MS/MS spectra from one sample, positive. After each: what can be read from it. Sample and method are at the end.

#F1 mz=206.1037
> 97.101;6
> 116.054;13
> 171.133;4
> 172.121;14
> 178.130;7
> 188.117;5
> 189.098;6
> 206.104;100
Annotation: Best ion formula, uncertain: C9H20NS2+. Retention time: 1.5 min.

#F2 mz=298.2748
> 85.101;7 [C6H13+]
> 95.084;9 [C7H11+]
> 97.069;8
> 109.108;8
> 117.094;9
> 139.145;7
> 181.110;7
> 185.098;6
> 191.140;6
> 201.170;6
> 214.123;7
> 225.129;5
> 228.185;7
> 231.221;6
> 236.252;7
> 239.239;54 [C16H31O+ loss of C2H5NO]
> 240.242;10
> 241.161;6
> 241.249;7 [C16H33O+ loss of C2H3NO]
> 243.141;6
> 243.167;6
> 257.246;100 [C16H33O2+ loss of C2H3N]
> 258.252;11
> 270.130;6
> 275.242;17
> 280.246;7
> 283.258;7
> 290.062;8
Annotation: Best ion formula, uncertain: C18H36NO2+. Retention time: 1.7 min.

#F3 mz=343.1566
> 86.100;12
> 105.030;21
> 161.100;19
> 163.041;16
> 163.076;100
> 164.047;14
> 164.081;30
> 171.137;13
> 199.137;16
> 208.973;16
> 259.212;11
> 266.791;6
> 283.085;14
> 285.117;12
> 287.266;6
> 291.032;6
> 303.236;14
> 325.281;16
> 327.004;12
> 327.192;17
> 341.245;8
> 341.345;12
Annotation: Best ion formula, uncertain: C20H23O5+. A better scan would help confirm this. Some main peaks are unassigned, so the spectrum may be mixed. Retention time: 1.8 min.

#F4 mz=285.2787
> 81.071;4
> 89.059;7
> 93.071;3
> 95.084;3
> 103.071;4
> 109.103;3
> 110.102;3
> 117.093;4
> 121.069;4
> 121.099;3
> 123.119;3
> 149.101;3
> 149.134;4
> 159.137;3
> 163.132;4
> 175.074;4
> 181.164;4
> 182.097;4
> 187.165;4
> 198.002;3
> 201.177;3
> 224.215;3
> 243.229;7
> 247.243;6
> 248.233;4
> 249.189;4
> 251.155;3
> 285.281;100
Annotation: Best ion formula, uncertain: C18H37O2+. Retention time: 1.9 min.

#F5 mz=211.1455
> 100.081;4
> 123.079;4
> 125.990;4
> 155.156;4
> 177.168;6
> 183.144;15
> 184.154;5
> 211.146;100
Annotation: Best ion formula, uncertain: C11H19N2O2+. A better scan would help confirm this. Retention time: 2.0 min.

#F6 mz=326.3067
> 95.075;21
> 109.098;5
> 111.118;5 [C8H15+]
> 117.093;7
> 121.101;5 [C9H13+]
> 123.109;7
> 159.111;6
> 181.199;5
> 183.208;7
> 185.065;7
> 195.169;6
> 199.118;5
> 213.141;6
> 229.197;6
> 231.181;6
> 250.194;5
> 255.089;5
> 267.268;37 [C18H35O+ loss of C2H5NO]
> 268.269;5
> 285.154;8
> 285.280;100 [C18H37O2+ loss of C2H3N]
> 286.288;14
> 287.285;5
> 303.242;6
> 303.293;33
> 304.299;9
> 308.255;7
> 309.226;7
Annotation: Best ion formula, uncertain: C20H40NO2+. Retention time: 2.1 min.

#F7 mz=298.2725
> 95.087;12 [C7H11+]
> 103.076;13 [C5H11O2+]
> 109.103;5 [C8H13+]
> 125.136;8
> 126.120;5
> 133.102;5 [C10H13+]
> 145.119;5
> 173.087;5
> 185.079;7
> 185.130;6
> 215.170;5
> 219.140;6
> 221.225;8 [C16H29+ loss of C2H7NO2]
> 229.146;6
> 237.179;6
> 239.187;6
> 239.238;47 [C16H31O+ loss of C2H5NO]
> 241.109;7
> 241.162;6
> 247.128;6
> 251.160;7
> 255.998;5
> 257.248;100 [C16H33O2+ loss of C2H3N]
> 258.251;23
> 275.241;12
> 275.264;11
> 281.064;5
> 281.246;7 [C18H33O2+ loss of NH3]
Annotation: Best ion formula, uncertain: C18H36NO2+. Retention time: 2.4 min.

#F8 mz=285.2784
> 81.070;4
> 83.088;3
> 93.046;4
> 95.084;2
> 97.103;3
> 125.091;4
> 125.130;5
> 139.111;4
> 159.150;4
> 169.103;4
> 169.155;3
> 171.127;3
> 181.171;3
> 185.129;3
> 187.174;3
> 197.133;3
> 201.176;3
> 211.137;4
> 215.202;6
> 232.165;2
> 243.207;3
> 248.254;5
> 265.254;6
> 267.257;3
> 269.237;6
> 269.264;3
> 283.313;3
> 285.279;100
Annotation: Best ion formula, uncertain: C18H37O2+. Retention time: 2.4 min.

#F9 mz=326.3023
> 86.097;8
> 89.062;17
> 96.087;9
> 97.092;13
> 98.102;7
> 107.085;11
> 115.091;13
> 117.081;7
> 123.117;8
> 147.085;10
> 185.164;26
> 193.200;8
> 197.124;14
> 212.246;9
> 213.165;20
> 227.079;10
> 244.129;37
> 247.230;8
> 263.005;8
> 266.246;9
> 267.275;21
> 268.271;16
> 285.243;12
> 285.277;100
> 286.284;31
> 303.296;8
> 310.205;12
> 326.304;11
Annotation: Best ion formula, uncertain: C20H40NO2+. A better scan would help confirm this. Some main peaks are unassigned, so the spectrum may be mixed. Retention time: 2.7 min.

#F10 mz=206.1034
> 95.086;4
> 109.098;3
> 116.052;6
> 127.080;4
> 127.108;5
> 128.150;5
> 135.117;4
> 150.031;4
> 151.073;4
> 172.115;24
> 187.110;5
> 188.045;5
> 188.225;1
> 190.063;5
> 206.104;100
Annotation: Best ion formula, uncertain: C9H20NS2+. Retention time: 2.7 min.

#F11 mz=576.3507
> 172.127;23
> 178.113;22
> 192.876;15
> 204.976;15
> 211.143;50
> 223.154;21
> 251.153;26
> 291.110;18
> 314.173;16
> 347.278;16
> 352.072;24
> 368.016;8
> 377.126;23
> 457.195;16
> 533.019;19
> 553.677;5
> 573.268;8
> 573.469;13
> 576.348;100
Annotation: The ion is C28H46N7O6+. A better scan would help confirm this. Retention time: 2.8 min.

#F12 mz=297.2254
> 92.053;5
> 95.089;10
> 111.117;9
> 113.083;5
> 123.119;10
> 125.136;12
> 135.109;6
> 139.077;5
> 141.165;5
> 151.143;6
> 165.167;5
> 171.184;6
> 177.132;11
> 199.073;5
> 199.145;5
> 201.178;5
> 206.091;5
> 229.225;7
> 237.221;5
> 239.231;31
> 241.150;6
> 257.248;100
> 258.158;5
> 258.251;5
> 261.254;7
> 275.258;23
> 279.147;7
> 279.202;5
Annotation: By mass alone: 171.184 C10H23N2+, 111.117 C8H15+. Retention time: 3.0 min.

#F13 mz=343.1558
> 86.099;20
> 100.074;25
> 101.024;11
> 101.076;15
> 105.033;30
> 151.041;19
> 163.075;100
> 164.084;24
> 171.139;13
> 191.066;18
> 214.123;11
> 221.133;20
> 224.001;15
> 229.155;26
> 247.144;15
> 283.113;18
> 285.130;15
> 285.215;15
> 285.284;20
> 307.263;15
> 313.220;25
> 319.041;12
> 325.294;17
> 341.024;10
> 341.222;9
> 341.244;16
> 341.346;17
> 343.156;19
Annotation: Tentatively Di(propylene glycol) dibenzoate, CC(COCC(C)OC(=O)c1ccccc1)OC(=O)c1ccccc1 or a related isomer (C20H22O5, [M+H]+). Some main peaks are unassigned, so the spectrum may be mixed. Retention time: 3.0 min.

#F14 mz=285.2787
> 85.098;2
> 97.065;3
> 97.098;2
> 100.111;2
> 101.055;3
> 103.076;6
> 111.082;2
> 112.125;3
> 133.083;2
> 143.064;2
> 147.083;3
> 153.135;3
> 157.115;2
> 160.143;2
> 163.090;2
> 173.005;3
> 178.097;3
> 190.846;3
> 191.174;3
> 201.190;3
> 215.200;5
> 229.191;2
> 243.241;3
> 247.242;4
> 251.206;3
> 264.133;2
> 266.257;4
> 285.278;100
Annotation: Best ion formula, uncertain: C18H37O2+. Retention time: 3.0 min.

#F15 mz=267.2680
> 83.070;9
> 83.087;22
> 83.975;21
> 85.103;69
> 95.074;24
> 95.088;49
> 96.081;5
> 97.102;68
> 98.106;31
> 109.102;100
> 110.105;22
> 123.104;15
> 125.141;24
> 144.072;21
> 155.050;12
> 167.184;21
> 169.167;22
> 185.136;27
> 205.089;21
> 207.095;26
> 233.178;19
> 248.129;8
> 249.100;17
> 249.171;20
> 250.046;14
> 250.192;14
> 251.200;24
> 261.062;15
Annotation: The ion is C18H35O+. Some main peaks are unassigned, so the spectrum may be mixed. Retention time: 3.1 min.

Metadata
Mass spectrometer: maXis
Run type: blank
Dataset: Staphylococcus healthy skin isolates
MassIVE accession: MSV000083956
